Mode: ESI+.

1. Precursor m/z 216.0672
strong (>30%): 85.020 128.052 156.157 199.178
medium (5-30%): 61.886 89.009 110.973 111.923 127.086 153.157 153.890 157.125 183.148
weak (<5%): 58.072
Tentative composition C7H15NNaO3S+. A better scan would help confirm this. Much of the strong signal is not assigned to this ion. RT 2.7 min.

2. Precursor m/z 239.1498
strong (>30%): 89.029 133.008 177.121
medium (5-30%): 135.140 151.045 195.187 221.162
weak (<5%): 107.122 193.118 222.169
The ion is C10H23O6+. A better scan would help confirm this. Much of the strong signal is not assigned to this ion. RT 2.7 min.

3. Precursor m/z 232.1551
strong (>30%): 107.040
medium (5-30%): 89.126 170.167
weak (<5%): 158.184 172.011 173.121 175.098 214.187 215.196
Tentative composition C11H22NO4+. Much of the strong signal is not assigned to this ion. RT 2.7 min.

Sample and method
Organism: Homo sapiens
Acquired on: LTQ Orbitrap Velos
Strain: HEK293T
Time: 48 h
Material: cells
Dataset: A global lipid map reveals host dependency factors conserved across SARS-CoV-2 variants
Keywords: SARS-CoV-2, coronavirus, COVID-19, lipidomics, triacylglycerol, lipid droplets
